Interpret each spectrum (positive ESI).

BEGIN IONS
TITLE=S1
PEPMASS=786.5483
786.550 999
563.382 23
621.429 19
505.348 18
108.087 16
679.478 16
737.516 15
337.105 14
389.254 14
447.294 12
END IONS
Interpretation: A weak lead: PC O-36:6, C44H78NO7P, [M+Na]+. Another ion of the same compound would help confirm this. Confidence 0.57. Retention time: 573 s.

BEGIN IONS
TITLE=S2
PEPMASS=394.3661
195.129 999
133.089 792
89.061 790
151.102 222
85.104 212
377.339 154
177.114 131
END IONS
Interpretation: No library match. No formula scored well. Precursor loses NH3 to 377.339. Fragments with one fitting formula: 89.061 C4H9O2+. Retention time: 452 s.

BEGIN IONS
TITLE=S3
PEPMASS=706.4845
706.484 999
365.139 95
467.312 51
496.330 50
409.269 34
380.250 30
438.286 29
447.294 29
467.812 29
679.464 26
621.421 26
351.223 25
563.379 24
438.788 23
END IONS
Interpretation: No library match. Candidate ion formulas, none certain: C40H69NO7P+, score 0.20. Retention time: 705 s.

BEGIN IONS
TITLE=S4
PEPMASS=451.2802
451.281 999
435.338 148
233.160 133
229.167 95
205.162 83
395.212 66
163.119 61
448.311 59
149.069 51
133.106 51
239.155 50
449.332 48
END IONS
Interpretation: Ion formula probably C27H40NaO4+. Another ion of the same compound would help confirm this. Retention time: 469 s.

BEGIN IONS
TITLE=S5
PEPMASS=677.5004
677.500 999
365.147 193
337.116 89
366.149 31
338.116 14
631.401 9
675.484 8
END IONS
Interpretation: Ion formula probably C40H69O8+. Another ion of the same compound would help confirm this. Retention time: 465 s.

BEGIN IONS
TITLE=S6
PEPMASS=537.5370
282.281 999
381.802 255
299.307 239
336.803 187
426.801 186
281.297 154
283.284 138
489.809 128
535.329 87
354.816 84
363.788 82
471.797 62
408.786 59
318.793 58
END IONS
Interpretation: Tentatively N-[2-(hexadecanoylamino)ethyl]hexadecanamide, CCCCCCCCCCCCCCCC(=O)NCCNC(=O)CCCCCCCCCCCCCCC or a related isomer (C34H68N2O2, [M+H]+). Confidence 0.65. Retention time: 677 s.
Structure candidates for C34H68N2O2 [M+H]+, most likely first: N-[2-(hexadecanoylamino)ethyl]hexadecanamide, CCCCCCCCCCCCCCCC(=O)NCCNC(=O)CCCCCCCCCCCCCCC: 0.65; other: 0.35
Peak formulas, by exact mass: 299.307: C18H39N2O+; 282.281: C18H36NO+; 281.297: C18H37N2+

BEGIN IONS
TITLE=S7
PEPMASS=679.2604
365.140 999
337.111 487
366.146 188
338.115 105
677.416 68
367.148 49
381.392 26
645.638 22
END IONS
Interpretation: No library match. Candidate ion formulas, none certain: C33H43O15+, score 0.30. Retention time: 558 s.

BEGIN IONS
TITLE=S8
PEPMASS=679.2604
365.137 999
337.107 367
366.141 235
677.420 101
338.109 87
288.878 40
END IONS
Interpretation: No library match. Candidate ion formulas, none certain: C33H43O15+, score 0.28. Retention time: 627 s.

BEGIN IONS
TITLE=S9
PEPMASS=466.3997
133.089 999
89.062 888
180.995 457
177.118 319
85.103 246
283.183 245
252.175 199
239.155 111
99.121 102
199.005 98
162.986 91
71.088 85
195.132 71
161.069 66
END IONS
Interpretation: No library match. No formula scored well. Fragments with one fitting formula: 89.062 C4H9O2+, 85.103 C6H13+. Retention time: 449 s.

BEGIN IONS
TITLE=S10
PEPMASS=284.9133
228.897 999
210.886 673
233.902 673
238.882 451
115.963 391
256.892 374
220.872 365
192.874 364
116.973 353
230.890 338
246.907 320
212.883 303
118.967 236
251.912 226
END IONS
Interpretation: Likely inorganic or metal-containing ion. Confidence 0.80. Retention time: 603 s.

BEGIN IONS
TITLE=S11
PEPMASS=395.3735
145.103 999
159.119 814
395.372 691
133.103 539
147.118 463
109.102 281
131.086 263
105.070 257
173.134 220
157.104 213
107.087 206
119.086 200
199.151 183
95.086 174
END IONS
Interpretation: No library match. No formula scored well. Fragments with one fitting formula: 109.102 C8H13+, 107.087 C8H11+. Retention time: 554 s.

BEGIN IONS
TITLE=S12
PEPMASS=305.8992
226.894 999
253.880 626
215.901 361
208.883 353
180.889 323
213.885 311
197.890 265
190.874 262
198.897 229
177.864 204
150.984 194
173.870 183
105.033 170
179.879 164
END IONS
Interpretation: Likely inorganic or metal-containing ion. Confidence 0.80. Retention time: 743 s.

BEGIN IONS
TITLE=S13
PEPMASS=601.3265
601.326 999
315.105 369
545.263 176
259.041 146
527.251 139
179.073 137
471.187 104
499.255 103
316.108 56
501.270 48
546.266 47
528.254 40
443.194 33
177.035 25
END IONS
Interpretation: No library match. Candidate ion formulas, none certain: C30H49O12+, score 0.11. Precursor loses C4H8 to 545.263. Retention time: 494 s.

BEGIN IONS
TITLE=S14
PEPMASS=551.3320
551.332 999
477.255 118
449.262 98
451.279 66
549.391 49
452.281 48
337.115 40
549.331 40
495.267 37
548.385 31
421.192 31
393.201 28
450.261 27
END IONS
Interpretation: C33H44FN2O4+; most likely C33H43FN2O4 as [M+H]+. No structure assigned. This scan alone may not settle the call. Confidence 0.71. Retention time: 505 s.
Structure candidates for C33H43FN2O4 [M+H]+, most likely first: Cc1nc2c(cc(C3CCC(C)(C)CC3)n2C)c(-c2cc(F)c3c(c2C)CCCO3)c1C(OC(C)(C)C)C(=O)O: 0.27; other: 0.73
Peak formulas, by exact mass: 551.332: C33H44FN2O4+ precursor; 495.267: C29H36FN2O4+ (loss of C4H8); 477.255: C29H34FN2O3+ (loss of C4H10O); 421.192: C25H26FN2O3+; 393.201: C24H26FN2O2+; 337.115: C19H17N2O4+

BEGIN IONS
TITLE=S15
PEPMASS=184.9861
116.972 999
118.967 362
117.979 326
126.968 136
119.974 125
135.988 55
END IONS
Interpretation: Likely inorganic or metal-containing ion. Confidence 0.80. Retention time: 697 s.

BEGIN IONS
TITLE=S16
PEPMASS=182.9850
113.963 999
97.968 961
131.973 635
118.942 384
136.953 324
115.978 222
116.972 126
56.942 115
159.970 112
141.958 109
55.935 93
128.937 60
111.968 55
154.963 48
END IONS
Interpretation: Likely inorganic or metal-containing ion. Confidence 0.80. Retention time: 745 s.

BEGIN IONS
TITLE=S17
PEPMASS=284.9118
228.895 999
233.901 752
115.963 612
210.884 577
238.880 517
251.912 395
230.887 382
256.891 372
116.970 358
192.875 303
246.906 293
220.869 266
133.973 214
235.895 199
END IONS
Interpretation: Likely inorganic or metal-containing ion. Confidence 0.80. Retention time: 700 s.

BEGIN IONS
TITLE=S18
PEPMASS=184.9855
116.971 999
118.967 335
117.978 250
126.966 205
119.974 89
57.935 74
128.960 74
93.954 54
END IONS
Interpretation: Likely inorganic or metal-containing ion. Confidence 0.80. Retention time: 713 s.

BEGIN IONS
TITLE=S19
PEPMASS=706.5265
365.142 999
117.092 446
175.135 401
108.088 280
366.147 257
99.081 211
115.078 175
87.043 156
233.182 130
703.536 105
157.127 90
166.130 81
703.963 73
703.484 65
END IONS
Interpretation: Ion formula probably C41H73NO6P+. Another ion of the same compound would help confirm this. Retention time: 550 s.

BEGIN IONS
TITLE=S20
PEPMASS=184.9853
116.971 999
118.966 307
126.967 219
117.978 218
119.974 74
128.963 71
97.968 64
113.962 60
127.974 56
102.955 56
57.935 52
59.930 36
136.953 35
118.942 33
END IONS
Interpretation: Likely inorganic or metal-containing ion. Confidence 0.80. Retention time: 733 s.

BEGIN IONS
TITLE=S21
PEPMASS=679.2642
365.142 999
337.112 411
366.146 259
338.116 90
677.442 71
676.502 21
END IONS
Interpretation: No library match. Candidate ion formulas, none certain: C33H43O15+, score 0.21. Retention time: 522 s.

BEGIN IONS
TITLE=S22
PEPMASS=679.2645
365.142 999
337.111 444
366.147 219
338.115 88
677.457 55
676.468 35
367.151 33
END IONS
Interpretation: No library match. Candidate ion formulas, none certain: C33H43O15+, score 0.21. Retention time: 524 s.

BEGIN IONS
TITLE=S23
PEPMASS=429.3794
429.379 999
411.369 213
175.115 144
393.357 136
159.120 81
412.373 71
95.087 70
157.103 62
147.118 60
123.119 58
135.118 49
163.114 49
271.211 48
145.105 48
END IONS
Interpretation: Composition C29H49O2+; not identified further. Likely class: Steroids and steroid derivatives. Confidence 1.00. Retention time: 562 s.
Peak formulas, by exact mass: 393.357: C29H45+ (loss of 2 H2O); 163.114: C11H15O+; 157.103: C12H13+; 147.118: C11H15+; 135.118: C10H15+; 123.119: C9H15+; 95.087: C7H11+

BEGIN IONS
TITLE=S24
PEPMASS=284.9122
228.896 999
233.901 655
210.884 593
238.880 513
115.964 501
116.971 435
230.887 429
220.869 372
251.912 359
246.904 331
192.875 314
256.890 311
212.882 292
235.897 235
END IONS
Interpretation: Likely inorganic or metal-containing ion. Confidence 0.80. Retention time: 667 s.

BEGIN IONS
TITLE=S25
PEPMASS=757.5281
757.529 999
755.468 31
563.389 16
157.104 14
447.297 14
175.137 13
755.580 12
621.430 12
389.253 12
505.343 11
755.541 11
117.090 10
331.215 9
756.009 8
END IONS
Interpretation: Ion formula probably C42H75N2NaO6P+. Another ion of the same compound would help confirm this. Confidence 0.86. Retention time: 561 s.
Peak formulas, by exact mass: 757.529: C42H75N2NaO6P+ precursor; 117.090: C6H13O2+

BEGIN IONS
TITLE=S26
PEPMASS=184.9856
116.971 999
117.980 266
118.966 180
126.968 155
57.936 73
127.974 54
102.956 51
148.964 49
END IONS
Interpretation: Likely inorganic or metal-containing ion. Confidence 0.80. Retention time: 710 s.

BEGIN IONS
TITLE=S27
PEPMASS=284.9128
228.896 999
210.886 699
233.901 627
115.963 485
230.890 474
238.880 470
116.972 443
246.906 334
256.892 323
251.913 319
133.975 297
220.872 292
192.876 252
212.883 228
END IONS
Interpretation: Likely inorganic or metal-containing ion. Confidence 0.80. Retention time: 635 s.

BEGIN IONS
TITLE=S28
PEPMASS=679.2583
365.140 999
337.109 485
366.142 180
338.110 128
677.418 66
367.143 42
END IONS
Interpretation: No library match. Candidate ion formulas, none certain: C33H43O15+, score 0.27. Retention time: 591 s.

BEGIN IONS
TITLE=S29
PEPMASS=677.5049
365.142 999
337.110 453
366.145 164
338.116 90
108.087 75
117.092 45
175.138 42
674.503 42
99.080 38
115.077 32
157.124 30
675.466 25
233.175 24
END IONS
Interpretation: Ion formula probably C37H70N2NaO7+. This scan alone may not settle the call. Retention time: 540 s.

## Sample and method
Source: Homo sapiens
Instrument: maXis
Preparation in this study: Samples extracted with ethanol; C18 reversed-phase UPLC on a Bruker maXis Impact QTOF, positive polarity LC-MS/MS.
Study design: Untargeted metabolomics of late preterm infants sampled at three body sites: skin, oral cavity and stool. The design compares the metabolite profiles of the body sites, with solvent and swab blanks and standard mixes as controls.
Clinical group: healthy late preterm infant
Material: skin swab
Method: C18 RP-UPLC maXis Impact positive mode
MassIVE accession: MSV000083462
